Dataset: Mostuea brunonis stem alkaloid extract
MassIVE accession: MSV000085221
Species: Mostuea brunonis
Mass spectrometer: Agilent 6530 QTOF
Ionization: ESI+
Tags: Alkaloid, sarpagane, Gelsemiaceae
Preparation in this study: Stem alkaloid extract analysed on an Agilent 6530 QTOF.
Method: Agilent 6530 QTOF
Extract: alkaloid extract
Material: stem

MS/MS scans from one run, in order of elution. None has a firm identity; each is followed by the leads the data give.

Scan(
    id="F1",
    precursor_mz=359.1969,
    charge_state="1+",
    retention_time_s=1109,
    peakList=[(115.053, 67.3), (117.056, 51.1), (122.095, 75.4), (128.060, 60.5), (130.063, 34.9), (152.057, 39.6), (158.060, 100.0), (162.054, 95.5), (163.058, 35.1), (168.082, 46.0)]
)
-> Tentatively Gelsemicine, CCC1NC2CC3(C(=O)N(OC)c4cc(OC)ccc43)C3CC1C2CO3 (C20H26N2O4, [M+H]+).

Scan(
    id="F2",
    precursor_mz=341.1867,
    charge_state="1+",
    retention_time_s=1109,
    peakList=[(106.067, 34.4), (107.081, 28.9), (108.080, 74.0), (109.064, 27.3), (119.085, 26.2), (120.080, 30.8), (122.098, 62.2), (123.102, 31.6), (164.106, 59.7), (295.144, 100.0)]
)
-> Ion C20H25N2O3+, likely [M+H]+ of C20H24N2O3; structure open.

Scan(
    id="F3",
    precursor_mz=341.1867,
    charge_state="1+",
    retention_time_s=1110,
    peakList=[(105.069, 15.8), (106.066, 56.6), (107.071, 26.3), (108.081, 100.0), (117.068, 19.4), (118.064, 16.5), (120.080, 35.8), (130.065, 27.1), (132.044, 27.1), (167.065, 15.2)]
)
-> Ion C20H25N2O3+, likely [M+H]+ of C20H24N2O3; structure open. Confidence 0.82.
Peak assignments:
105.069 C8H9+
106.066 C7H8N+
108.081 C7H10N+
117.068 C9H9+
118.064 C8H8N+
120.080 C8H10N+
130.065 C9H8N+
132.044 C8H6NO+

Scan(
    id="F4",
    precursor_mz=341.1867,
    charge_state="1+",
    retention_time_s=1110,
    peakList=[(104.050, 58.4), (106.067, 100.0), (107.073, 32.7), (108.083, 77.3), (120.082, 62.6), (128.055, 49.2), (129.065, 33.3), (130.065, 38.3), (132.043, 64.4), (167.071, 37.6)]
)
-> Ion C20H25N2O3+, likely [M+H]+ of C20H24N2O3; structure open. Much of the strong signal is not assigned to this ion.

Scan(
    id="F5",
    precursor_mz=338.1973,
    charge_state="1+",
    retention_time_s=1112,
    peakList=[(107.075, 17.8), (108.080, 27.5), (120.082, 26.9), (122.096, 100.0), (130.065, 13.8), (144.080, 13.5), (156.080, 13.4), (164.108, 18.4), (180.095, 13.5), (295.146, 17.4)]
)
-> Low-mass fragments fit 144.080 C10H10N+, 130.065 C9H8N+, 122.096 C8H12N+, 108.080 C7H10N+. Candidate ion formulas, none certain: C18H28NO5+, score 0.12. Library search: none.

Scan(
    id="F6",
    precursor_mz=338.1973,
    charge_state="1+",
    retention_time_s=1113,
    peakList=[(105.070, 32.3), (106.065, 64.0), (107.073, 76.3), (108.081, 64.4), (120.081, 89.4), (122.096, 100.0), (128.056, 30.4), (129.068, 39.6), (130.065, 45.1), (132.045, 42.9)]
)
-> Low-mass fragments fit 130.065 C9H8N+, 122.096 C8H12N+, 120.081 C8H10N+, 108.081 C7H10N+, 106.065 C7H8N+. Often a marker: 130.065 (indole methylene), 120.081 (phenylalanine immonium); isomers are possible. Candidate ion formulas, none certain: C18H28NO5+, score 0.17. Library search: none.

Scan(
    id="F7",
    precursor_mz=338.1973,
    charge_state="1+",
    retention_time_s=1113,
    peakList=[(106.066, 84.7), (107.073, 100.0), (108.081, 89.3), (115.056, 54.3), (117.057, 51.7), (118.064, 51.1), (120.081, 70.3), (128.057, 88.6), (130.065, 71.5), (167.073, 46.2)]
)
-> Low-mass fragments fit 130.065 C9H8N+, 108.081 C7H10N+. Often a marker: 130.065 (indole methylene); isomers are possible. No formula scored well. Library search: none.

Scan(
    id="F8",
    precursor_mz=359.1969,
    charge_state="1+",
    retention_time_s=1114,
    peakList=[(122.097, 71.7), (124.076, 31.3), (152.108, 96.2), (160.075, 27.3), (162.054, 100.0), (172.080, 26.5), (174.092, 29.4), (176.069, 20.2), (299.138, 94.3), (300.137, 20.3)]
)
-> Likely Gelsemicine, CCC1NC2CC3(C(=O)N(OC)c4cc(OC)ccc43)C3CC1C2CO3 (C20H26N2O4, [M+H]+).

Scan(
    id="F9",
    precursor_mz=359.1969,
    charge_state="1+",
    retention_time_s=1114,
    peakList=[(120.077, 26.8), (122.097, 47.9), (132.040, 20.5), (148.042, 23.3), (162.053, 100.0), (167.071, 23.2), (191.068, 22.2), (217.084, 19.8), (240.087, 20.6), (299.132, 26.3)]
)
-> Best ion formula, uncertain: C20H27N2O4+.

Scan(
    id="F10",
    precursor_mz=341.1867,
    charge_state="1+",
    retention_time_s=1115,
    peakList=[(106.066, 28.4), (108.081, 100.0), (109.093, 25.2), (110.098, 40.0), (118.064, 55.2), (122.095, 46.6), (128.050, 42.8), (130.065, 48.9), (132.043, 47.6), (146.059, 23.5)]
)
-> Ion C20H25N2O3+, likely [M+H]+ of C20H24N2O3; structure open. Confidence 0.83.
Peak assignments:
106.066 C7H8N+
108.081 C7H10N+
122.095 C8H12N+
130.065 C9H8N+
132.043 C8H6NO+
146.059 C9H8NO+ loss of C11H17NO2

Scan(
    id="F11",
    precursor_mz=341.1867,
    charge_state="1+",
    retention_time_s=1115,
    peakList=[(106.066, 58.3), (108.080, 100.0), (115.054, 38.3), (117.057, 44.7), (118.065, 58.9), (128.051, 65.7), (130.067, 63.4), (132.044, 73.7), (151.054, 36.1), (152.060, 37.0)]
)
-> Ion C20H25N2O3+, likely [M+H]+ of C20H24N2O3; structure open.

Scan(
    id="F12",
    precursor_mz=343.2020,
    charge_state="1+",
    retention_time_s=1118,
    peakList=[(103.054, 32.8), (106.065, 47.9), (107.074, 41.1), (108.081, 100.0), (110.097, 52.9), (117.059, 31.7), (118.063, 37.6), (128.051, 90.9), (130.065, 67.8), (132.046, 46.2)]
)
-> Ion C20H27N2O3+, likely [M+H]+ of C20H26N2O3; structure open. Confidence 0.80.
Peak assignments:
103.054 C8H7+
106.065 C7H8N+
108.081 C7H10N+
110.097 C7H12N+
130.065 C9H8N+

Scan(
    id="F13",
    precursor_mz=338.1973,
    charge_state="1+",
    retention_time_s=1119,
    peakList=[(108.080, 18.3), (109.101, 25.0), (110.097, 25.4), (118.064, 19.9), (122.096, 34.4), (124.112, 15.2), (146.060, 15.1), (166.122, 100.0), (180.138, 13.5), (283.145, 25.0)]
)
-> Low-mass fragments fit 166.122 C10H16NO+, 124.112 C8H14N+, 122.096 C8H12N+, 118.064 C8H8N+, 109.101 C8H13+, 108.080 C7H10N+. Candidate ion formulas, none certain: C18H28NO5+, score 0.13. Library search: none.

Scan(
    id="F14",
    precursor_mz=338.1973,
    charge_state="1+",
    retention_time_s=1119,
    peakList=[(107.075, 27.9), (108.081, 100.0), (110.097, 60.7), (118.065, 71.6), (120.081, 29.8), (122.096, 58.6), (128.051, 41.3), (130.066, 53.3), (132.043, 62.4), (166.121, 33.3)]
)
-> Low-mass fragments fit 132.043 C8H6NO+, 122.096 C8H12N+, 118.065 C8H8N+, 108.081 C7H10N+. Candidate ion formulas, none certain: C18H28NO5+, score 0.15. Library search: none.

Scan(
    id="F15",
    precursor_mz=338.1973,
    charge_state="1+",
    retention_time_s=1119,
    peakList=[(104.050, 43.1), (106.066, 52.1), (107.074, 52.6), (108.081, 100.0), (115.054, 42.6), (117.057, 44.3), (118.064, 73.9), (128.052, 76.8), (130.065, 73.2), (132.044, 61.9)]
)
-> Low-mass fragments fit 115.054 C9H7+, 108.081 C7H10N+. No formula scored well. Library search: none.

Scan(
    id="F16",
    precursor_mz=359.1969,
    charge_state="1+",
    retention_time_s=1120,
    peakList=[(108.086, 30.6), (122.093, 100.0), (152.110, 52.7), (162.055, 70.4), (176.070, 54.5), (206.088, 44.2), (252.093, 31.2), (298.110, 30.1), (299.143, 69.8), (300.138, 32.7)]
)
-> Ion C20H27N2O4+, likely [M+H]+ of C20H26N2O4; structure open. Much of the strong signal is not assigned to this ion.

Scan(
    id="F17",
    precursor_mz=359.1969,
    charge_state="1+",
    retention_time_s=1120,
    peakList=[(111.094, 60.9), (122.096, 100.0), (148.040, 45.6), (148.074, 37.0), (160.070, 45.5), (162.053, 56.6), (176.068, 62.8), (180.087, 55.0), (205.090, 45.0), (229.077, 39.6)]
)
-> Best ion formula, uncertain: C20H27N2O4+. Much of the strong signal is not assigned to this ion.

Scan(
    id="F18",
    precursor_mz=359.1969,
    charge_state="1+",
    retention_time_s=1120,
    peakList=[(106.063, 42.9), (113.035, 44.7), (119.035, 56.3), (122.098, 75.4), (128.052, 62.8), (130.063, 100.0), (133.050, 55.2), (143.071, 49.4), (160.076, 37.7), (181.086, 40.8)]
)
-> Best ion formula, uncertain: C20H27N2O4+.

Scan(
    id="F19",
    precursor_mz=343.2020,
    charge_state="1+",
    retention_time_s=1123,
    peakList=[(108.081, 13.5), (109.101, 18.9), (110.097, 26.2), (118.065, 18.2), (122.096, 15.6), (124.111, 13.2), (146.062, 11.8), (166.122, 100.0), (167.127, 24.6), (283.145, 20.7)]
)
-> Ion C20H27N2O3+, likely [M+H]+ of C20H26N2O3; structure open. Confidence 0.80.
Peak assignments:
108.081 C7H10N+
109.101 C8H13+
118.065 C8H8N+
122.096 C8H12N+
124.111 C8H14N+
166.122 C10H16NO+ loss of C10H11NO2

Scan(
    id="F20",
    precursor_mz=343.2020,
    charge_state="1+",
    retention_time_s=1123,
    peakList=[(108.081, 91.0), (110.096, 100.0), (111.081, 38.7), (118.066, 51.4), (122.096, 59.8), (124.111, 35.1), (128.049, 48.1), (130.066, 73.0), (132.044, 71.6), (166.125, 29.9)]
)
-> Ion C20H27N2O3+, likely [M+H]+ of C20H26N2O3; structure open. Confidence 0.84.
Peak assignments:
108.081 C7H10N+
110.096 C7H12N+
111.081 C7H11O+
122.096 C8H12N+
124.111 C8H14N+
128.049 C9H6N+
130.066 C9H8N+
132.044 C8H6NO+

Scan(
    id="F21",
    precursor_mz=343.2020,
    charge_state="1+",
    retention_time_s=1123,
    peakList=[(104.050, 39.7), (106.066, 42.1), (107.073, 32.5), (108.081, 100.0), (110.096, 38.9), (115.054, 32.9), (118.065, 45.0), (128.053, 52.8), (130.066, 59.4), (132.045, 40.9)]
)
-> Ion C20H27N2O3+, likely [M+H]+ of C20H26N2O3; structure open. Confidence 0.80.
Peak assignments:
106.066 C7H8N+
107.073 C7H9N+•
108.081 C7H10N+
110.096 C7H12N+
115.054 C9H7+
118.065 C8H8N+
132.045 C8H6NO+

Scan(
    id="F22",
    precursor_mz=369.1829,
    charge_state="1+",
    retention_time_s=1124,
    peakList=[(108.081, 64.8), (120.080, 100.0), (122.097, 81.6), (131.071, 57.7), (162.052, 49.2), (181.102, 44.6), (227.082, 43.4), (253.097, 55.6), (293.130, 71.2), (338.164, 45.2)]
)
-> No formula scored well. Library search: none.

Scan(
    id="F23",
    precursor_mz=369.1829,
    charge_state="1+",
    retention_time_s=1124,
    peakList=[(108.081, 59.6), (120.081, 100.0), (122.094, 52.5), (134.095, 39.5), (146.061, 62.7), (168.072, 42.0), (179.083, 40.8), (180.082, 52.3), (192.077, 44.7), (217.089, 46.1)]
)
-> No formula scored well. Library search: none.

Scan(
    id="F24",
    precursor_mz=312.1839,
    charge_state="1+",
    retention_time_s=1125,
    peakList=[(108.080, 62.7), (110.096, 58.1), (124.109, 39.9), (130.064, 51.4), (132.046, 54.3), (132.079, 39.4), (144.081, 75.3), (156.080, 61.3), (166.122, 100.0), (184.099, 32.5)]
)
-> Low-mass fragments fit 166.122 C10H16NO+, 110.096 C7H12N+, 108.080 C7H10N+. Candidate ion formulas, none certain: C13H30NO5S+, score 0.11. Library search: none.

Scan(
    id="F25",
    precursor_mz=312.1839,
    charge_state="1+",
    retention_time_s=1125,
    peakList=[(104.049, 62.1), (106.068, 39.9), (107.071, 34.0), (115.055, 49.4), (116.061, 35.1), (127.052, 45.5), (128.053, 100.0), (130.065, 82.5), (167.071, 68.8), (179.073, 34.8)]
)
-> Low-mass fragments fit 104.049 C7H6N+. No formula scored well. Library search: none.

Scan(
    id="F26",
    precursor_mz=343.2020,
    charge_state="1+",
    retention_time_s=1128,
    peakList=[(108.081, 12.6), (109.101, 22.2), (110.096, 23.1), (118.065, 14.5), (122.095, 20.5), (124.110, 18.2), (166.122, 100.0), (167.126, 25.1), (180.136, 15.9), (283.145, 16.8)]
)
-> Ion C20H27N2O3+, likely [M+H]+ of C20H26N2O3; structure open. Confidence 0.79.
Peak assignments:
108.081 C7H10N+
109.101 C8H13+
110.096 C7H12N+
118.065 C8H8N+
166.122 C10H16NO+ loss of C10H11NO2

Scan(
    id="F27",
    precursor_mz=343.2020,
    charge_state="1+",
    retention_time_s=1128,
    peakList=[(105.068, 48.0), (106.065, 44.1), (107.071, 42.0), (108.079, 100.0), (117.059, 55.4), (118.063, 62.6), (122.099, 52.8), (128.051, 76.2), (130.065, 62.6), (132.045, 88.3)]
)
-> Ion C20H27N2O3+, likely [M+H]+ of C20H26N2O3; structure open.

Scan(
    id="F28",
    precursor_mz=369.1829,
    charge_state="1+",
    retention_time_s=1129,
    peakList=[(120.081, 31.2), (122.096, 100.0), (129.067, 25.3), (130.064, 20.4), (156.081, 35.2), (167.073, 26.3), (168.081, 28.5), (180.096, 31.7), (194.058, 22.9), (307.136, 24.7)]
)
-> Low-mass fragments fit 156.081 C11H10N+, 130.064 C9H8N+, 122.096 C8H12N+, 120.081 C8H10N+. Often a marker: 130.064 (indole methylene), 120.081 (phenylalanine immonium); isomers are possible. No formula scored well. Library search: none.

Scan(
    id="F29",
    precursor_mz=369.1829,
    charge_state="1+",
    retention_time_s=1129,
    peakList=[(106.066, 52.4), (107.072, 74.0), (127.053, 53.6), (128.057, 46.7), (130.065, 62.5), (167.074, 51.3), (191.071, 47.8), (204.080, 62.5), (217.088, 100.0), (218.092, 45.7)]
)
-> Low-mass fragments fit 130.065 C9H8N+. Often a marker: 130.065 (indole methylene); isomers are possible. No formula scored well. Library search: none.

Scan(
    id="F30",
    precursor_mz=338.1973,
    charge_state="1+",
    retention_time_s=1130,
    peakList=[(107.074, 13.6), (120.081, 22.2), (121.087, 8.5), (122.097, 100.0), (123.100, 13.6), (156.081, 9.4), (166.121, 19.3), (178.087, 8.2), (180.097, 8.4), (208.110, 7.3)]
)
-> No formula scored well. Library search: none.

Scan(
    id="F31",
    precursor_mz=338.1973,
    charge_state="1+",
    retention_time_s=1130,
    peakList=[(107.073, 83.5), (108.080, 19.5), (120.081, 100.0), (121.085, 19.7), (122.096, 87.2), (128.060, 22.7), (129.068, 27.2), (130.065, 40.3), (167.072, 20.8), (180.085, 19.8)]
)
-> Low-mass fragments fit 122.096 C8H12N+, 120.081 C8H10N+, 108.080 C7H10N+. Often a marker: 120.081 (phenylalanine immonium); isomers are possible. No formula scored well. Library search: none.

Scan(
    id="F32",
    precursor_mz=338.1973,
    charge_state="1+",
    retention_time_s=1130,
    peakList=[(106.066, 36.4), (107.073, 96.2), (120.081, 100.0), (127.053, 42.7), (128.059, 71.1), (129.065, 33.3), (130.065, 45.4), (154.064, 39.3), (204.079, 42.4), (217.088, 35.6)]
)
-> Low-mass fragments fit 130.065 C9H8N+, 129.065 C5H9N2O2+, 120.081 C8H10N+. Often a marker: 130.065 (indole methylene), 120.081 (phenylalanine immonium); isomers are possible. No formula scored well. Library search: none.

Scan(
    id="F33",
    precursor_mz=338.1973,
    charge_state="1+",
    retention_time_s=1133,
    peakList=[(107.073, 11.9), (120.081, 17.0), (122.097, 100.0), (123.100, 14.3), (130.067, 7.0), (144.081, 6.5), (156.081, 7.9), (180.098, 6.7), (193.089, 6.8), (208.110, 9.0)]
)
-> Low-mass fragments fit 120.081 C8H10N+. Often a marker: 120.081 (phenylalanine immonium); isomers are possible. No formula scored well. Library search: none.

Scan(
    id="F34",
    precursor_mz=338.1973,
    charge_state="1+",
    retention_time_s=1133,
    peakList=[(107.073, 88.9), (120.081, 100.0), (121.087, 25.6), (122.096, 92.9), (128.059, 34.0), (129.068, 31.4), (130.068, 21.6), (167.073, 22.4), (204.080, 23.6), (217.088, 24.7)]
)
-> Low-mass fragments fit 122.096 C8H12N+, 120.081 C8H10N+. Often a marker: 120.081 (phenylalanine immonium); isomers are possible. No formula scored well. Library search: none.
